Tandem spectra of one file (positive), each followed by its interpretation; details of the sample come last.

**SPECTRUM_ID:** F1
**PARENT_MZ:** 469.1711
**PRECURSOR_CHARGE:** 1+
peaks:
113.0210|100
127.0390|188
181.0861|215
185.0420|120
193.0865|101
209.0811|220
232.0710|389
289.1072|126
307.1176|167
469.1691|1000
Best ion formula, uncertain: C22H29O11+. Another ion of the same compound would help confirm this. Confidence 0.71. Elutes at 2.4 min.
Assigned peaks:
- 127.0390: C6H7O3+
- 181.0861: C10H13O3+
- 193.0865: C11H13O3+
- 209.0811: C11H13O4+
- 289.1072: C16H17O5+
- 307.1176: C16H19O6+
- 469.1691: C22H29O11+ (precursor)

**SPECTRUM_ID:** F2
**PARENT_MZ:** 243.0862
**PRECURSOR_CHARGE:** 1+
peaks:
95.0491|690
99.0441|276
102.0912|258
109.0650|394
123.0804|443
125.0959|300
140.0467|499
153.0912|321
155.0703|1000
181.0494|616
[M+H]+ of C11H14O6; best candidate, uncertain: 2,3-dihydroxy-1-(4-hydroxy-3,5-dimethoxyphenyl)propan-1-one, COc1cc(C(=O)C(O)CO)cc(OC)c1O. Confidence 0.56. Elutes at 2.5 min.
Assigned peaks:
- 95.0491: C6H7O+
- 99.0441: C5H7O2+
- 109.0650: C7H9O+
- 123.0804: C8H11O+
- 125.0959: C8H13O+
- 140.0467: C7H8O3+•
- 153.0912: C9H13O2+
- 155.0703: C8H11O3+
- 181.0494: C9H9O4+
Chance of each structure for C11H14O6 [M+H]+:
- 2,3-dihydroxy-1-(4-hydroxy-3,5-dimethoxyphenyl)propan-1-one, COc1cc(C(=O)C(O)CO)cc(OC)c1O (0.56)
- methyl 2-hydroxy-2-(4-hydroxy-3,5-dimethoxyphenyl)acetate, COC(=O)C(O)c1cc(OC)c(O)c(OC)c1 (0.03)
- something else (0.41)

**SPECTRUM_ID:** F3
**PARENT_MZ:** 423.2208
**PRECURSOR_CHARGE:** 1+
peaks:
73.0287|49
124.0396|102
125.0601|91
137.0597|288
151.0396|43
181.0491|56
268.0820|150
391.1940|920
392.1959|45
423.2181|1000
Best ion formula, uncertain: C17H36NaO10+. Another ion of the same compound would help confirm this. Confidence 0.52. Elutes at 2.6 min.
Assigned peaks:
- 73.0287: C3H5O2+
- 125.0601: C7H9O2+
- 137.0597: C8H9O2+
- 151.0396: C8H7O3+
- 181.0491: C9H9O4+
- 391.1940: C16H32NaO9+
- 423.2181: C17H36NaO10+ (precursor)

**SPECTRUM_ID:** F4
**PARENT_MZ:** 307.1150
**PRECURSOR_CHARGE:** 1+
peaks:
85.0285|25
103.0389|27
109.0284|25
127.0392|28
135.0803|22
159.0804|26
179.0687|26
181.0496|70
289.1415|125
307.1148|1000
By mass alone: 127.0392 C6H7O3+, 109.0284 C6H5O2+, 103.0389 C4H7O3+, 85.0285 C4H5O2+. Elutes at 2.5 min.

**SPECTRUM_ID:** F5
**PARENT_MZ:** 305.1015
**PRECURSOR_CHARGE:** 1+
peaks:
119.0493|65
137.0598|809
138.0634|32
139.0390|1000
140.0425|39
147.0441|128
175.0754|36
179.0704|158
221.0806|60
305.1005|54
[M+H]+ of C16H16O6; best candidate, uncertain: Symplocosidin, COc1cc(C2Oc3cc(O)cc(O)c3CC2O)ccc1O. Class: Flavonoids. Confidence 0.58. Elutes at 2.5 min.
Assigned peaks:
- 119.0493: C8H7O+
- 137.0598: C8H9O2+
- 139.0390: C7H7O3+
- 147.0441: C9H7O2+
- 179.0704: C10H11O3+
- 221.0806: C12H13O4+
- 305.1005: C16H17O6+ (precursor)
Chance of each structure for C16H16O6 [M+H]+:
- Symplocosidin, COc1cc(C2Oc3cc(O)cc(O)c3CC2O)ccc1O (0.58)
- 4'-O-Methylcatechin, COc1ccc(C2Oc3cc(O)cc(O)c3CC2O)cc1O (0.10)
- something else (0.32)

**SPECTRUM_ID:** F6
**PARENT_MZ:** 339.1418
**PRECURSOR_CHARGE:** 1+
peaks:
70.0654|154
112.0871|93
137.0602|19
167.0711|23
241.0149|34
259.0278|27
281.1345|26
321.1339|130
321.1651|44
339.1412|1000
By mass alone: 167.0711 C9H11O3+, 137.0602 C8H9O2+, 112.0871 C5H10N3+, 70.0654 C4H8N+. Possible markers: 70.0654 (proline immonium). Elutes at 2.4 min.

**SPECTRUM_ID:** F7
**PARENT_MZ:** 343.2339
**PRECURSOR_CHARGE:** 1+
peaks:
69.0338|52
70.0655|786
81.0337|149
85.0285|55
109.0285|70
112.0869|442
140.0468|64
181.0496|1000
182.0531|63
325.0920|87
By mass alone: 112.0869 C5H10N3+, 109.0285 C6H5O2+, 85.0285 C4H5O2+, 81.0337 C5H5O+, 70.0655 C4H8N+, 69.0338 C4H5O+. Possible markers: 70.0655 (proline immonium). Elutes at 2.5 min.

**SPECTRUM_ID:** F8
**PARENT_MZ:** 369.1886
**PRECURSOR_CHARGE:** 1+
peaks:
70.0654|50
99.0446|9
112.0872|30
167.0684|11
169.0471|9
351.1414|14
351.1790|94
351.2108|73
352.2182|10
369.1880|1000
Mass differences fit H2O to 351.1790. By mass alone: 99.0446 C5H7O2+, 70.0654 C4H8N+. Possible markers: 70.0654 (proline immonium). Elutes at 2.6 min.

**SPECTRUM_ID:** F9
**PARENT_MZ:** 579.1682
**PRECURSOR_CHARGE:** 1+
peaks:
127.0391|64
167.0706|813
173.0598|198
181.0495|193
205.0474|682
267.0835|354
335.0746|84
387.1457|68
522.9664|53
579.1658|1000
Ion C25H32NaO14+, likely [M+Na]+ of C25H32O14; structure open. Confidence 0.89. Elutes at 2.4 min.
Assigned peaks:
- 127.0391: C6H7O3+
- 167.0706: C9H11O3+
- 173.0598: C11H9O2+
- 181.0495: C9H9O4+
- 205.0474: C9H10NaO4+
- 267.0835: C11H16NaO6+
- 335.0746: C14H16NaO8+
- 387.1457: C21H23O7+
- 579.1658: C25H32NaO14+ (precursor)

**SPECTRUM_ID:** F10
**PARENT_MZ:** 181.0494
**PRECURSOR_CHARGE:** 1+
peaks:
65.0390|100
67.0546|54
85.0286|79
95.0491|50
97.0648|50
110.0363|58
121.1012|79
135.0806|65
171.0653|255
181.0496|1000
Ion formula C9H9O4+; adduct and structure open. May be an in-source fragment. Confidence 1.00. Elutes at 2.5 min.
Assigned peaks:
- 65.0390: C5H5+
- 67.0546: C5H7+
- 85.0286: C4H5O2+
- 95.0491: C6H7O+
- 97.0648: C6H9O+
- 110.0363: C6H6O2+•
- 181.0496: C9H9O4+ (precursor)

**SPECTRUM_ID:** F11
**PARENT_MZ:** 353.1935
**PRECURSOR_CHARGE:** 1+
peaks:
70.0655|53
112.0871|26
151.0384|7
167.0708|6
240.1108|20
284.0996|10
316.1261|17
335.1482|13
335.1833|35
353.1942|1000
Mass differences fit H2O to 335.1833. By mass alone: 112.0871 C5H10N3+, 70.0655 C4H8N+. Possible markers: 70.0655 (proline immonium). Tentative formulas, best first: C15H25N6O4+, score 0.47. Elutes at 2.5 min.

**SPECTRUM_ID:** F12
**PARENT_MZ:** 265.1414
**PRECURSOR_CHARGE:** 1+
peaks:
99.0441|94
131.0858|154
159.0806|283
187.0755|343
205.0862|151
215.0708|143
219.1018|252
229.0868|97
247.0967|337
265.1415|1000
Best ion formula, uncertain: C13H22NaO4+. Another ion of the same compound would help confirm this. Elutes at 2.4 min.

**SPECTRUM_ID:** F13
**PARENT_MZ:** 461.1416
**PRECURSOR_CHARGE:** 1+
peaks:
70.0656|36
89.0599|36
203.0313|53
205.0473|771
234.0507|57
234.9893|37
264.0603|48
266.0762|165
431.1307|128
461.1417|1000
Ion C21H26NaO10+, likely [M+Na]+ of C21H26O10; structure open. Confidence 0.84. Elutes at 2.4 min.
Assigned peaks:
- 89.0599: C4H9O2+
- 203.0313: C9H8NaO4+
- 205.0473: C9H10NaO4+
- 266.0762: C11H15NaO6+•
- 431.1307: C20H24NaO9+
- 461.1417: C21H26NaO10+ (precursor)
Chance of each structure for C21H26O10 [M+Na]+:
- COc1cc(C(=O)C(CO)Oc2c(OC)cc(C(O)C(O)CO)cc2OC)ccc1O (in silico) (0.23)
- something else (0.77)

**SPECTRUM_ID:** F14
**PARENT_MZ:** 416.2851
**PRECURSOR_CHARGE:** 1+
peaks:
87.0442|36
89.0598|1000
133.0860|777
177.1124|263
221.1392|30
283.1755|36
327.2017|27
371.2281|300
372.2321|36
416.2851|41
Ion C18H42NO9+, likely [M+NH4]+ of C18H38O9; structure open. Confidence 0.84. Elutes at 2.5 min.
Assigned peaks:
- 89.0598: C4H9O2+
- 133.0860: C6H13O3+
- 177.1124: C8H17O4+
- 371.2281: C16H35O9+
- 416.2851: C18H42NO9+ (precursor)
Chance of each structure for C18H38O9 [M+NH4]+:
- 3,6,9,12,15,18,21,24-octaoxahexacosan-1-ol, CCOCCOCCOCCOCCOCCOCCOCCOCCO (0.41)
- something else (0.59)

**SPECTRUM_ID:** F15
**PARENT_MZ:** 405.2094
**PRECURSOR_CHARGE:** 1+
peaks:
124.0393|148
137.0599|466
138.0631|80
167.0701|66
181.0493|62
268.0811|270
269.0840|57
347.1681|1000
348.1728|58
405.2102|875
Ion C17H34NaO9+, likely [M+Na]+ of C17H34O9; structure open. Another ion of the same compound would help confirm this. Confidence 0.78. Elutes at 2.6 min.
Assigned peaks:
- 137.0599: C8H9O2+
- 167.0701: C9H11O3+
- 181.0493: C9H9O4+
- 347.1681: C14H28NaO8+
- 405.2102: C17H34NaO9+ (precursor)

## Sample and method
Mass spectrometer: Q Exactive
Study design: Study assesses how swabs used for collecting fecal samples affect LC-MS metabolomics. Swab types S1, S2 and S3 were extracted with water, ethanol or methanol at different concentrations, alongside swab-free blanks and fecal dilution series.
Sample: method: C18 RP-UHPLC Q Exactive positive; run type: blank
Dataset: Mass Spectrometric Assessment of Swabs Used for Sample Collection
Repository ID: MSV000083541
